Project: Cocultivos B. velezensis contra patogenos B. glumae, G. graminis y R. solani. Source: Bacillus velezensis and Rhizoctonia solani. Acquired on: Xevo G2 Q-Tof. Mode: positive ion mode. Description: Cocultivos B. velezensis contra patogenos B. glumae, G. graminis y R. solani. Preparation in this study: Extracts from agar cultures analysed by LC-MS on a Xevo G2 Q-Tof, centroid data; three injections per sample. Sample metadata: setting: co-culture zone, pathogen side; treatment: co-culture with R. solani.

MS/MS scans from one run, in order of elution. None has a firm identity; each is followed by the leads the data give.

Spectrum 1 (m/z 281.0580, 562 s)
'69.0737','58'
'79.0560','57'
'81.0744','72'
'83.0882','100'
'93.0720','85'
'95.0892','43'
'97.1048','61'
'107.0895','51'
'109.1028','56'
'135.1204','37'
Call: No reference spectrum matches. Formula: undetermined.

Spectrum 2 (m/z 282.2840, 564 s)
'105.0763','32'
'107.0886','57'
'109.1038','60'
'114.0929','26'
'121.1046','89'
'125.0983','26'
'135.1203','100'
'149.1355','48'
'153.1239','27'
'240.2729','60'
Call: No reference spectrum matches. Formula: undetermined. Losses from the precursor: C2H2O to 240.2729.

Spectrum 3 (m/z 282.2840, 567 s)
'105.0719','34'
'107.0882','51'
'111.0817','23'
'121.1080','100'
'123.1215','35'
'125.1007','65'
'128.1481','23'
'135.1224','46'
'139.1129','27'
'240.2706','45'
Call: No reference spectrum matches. Formula: undetermined.

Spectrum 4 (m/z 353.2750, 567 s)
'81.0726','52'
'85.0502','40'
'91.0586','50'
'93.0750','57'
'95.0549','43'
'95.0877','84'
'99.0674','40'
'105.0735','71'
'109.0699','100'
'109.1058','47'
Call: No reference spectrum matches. Formula: undetermined.

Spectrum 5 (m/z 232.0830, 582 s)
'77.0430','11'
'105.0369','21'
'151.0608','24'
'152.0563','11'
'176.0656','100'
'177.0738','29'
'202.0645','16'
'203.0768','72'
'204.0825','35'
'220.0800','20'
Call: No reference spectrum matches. Formula: undetermined.

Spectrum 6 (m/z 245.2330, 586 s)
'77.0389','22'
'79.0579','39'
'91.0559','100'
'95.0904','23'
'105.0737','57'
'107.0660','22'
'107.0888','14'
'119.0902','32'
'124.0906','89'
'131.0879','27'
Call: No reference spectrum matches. Formula: undetermined.

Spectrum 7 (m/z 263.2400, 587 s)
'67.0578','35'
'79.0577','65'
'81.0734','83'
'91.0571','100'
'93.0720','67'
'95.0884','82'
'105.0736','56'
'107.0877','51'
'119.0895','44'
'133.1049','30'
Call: Ion formula probably C18H31O+. Much of the strong signal is not assigned to this ion.

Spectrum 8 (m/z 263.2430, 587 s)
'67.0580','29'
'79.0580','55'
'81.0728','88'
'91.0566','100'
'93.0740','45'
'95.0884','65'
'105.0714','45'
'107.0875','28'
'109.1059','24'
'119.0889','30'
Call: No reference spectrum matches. Formula: undetermined.

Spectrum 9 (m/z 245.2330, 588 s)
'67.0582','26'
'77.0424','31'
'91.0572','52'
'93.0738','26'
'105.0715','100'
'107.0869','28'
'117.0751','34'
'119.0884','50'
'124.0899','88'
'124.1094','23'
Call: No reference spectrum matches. Formula: undetermined.

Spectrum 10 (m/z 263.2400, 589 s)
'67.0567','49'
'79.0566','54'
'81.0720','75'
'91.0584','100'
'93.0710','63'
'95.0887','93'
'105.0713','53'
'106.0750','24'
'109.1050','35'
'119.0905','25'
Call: Ion formula probably C18H31O+. Much of the strong signal is not assigned to this ion.

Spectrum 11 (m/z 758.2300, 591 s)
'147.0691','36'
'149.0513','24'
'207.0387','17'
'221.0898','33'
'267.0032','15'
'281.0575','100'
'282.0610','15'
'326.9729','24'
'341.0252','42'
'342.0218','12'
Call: Reads as siloxane background ion. This scan alone may not settle the call.

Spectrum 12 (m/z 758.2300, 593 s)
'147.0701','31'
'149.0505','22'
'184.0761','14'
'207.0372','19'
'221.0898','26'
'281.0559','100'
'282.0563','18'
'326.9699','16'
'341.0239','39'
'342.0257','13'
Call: Reads as siloxane background ion. This scan alone may not settle the call.

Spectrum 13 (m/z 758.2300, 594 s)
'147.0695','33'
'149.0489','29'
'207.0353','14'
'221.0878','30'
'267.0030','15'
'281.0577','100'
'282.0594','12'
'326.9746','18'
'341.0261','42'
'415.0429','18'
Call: Reads as siloxane background ion. This scan alone may not settle the call.

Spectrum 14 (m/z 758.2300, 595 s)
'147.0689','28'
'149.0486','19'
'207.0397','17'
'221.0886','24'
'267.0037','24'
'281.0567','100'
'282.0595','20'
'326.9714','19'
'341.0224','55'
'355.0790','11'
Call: Reads as siloxane background ion. This scan alone may not settle the call.

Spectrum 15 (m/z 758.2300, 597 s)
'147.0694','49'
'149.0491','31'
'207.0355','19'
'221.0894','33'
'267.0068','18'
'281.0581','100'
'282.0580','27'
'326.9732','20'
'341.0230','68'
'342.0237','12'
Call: Reads as siloxane background ion. This scan alone may not settle the call.

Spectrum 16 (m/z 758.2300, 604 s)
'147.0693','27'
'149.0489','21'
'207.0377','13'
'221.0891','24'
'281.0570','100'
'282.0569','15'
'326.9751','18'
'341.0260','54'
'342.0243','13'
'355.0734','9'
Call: Reads as siloxane background ion. This scan alone may not settle the call.

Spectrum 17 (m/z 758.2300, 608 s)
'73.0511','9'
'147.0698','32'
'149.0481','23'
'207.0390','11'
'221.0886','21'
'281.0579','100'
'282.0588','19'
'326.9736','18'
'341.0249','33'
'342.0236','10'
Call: Reads as siloxane background ion. This scan alone may not settle the call.

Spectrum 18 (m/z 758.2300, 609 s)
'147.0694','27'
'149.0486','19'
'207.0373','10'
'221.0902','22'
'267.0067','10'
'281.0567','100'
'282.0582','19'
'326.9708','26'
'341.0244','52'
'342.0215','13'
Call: Reads as siloxane background ion. This scan alone may not settle the call.

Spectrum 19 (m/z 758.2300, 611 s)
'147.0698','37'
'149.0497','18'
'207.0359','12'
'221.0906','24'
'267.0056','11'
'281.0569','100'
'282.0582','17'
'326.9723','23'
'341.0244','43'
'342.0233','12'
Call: Reads as siloxane background ion. This scan alone may not settle the call.

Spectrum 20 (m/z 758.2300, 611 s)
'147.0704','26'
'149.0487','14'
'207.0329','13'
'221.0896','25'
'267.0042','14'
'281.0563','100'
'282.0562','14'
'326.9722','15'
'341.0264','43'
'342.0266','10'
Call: Reads as siloxane background ion. This scan alone may not settle the call.

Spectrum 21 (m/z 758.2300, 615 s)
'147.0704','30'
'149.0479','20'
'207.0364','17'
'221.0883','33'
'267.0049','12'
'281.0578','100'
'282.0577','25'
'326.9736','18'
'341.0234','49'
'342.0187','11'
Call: Reads as siloxane background ion. This scan alone may not settle the call.

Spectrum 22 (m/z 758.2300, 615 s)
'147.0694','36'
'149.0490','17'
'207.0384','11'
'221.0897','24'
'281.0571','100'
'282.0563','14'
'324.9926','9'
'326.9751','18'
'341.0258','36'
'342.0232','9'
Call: Reads as siloxane background ion. This scan alone may not settle the call.

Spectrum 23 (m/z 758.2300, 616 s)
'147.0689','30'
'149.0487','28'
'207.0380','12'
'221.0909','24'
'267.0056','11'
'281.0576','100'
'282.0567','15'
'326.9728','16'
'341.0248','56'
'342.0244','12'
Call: Reads as siloxane background ion. This scan alone may not settle the call.

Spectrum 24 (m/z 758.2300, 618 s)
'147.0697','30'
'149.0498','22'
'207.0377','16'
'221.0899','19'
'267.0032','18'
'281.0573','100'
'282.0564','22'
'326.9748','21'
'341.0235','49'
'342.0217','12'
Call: Reads as siloxane background ion. This scan alone may not settle the call.

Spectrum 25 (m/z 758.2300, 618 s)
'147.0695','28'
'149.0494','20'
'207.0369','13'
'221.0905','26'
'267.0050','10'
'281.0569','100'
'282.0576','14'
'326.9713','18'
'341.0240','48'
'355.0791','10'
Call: Reads as siloxane background ion. This scan alone may not settle the call.

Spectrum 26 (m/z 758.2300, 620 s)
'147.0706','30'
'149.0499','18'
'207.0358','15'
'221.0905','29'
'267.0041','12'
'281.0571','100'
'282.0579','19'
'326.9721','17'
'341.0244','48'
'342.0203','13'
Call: Reads as siloxane background ion. This scan alone may not settle the call.

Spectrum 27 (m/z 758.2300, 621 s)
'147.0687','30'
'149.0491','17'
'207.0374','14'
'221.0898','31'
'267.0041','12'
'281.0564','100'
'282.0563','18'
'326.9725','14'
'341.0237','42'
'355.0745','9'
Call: Reads as siloxane background ion. This scan alone may not settle the call.

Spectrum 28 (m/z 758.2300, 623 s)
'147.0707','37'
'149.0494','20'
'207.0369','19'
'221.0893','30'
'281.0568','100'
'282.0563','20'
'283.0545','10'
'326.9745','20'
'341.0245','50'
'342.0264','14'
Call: Reads as siloxane background ion. This scan alone may not settle the call.

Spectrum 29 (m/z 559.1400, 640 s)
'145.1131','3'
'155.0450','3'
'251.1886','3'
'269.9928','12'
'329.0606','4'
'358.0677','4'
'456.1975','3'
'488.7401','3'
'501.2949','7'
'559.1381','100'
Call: Ion formula probably C32H24NaO8+. This scan alone may not settle the call.

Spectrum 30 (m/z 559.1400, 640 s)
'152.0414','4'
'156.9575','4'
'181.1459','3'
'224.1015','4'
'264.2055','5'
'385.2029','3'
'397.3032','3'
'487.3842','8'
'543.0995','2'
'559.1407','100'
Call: Ion formula probably C32H24NaO8+. This scan alone may not settle the call.

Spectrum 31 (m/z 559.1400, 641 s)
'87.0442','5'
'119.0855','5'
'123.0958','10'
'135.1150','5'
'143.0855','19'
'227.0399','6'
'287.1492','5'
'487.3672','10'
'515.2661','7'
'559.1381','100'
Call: Ion formula probably C32H24NaO8+. This scan alone may not settle the call.

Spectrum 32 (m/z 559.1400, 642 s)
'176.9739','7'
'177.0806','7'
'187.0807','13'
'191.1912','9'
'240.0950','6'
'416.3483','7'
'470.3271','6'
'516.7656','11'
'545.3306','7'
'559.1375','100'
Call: Ion formula probably C32H24NaO8+. This scan alone may not settle the call.

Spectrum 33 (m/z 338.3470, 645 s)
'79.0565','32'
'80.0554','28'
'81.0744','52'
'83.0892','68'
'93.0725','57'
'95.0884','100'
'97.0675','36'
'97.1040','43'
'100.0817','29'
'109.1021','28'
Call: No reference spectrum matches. Formula: undetermined. By mass alone: 109.1021 C8H13+.

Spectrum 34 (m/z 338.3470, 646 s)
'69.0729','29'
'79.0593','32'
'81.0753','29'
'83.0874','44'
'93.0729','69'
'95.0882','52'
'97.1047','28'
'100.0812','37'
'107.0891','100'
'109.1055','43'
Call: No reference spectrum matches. Formula: undetermined.
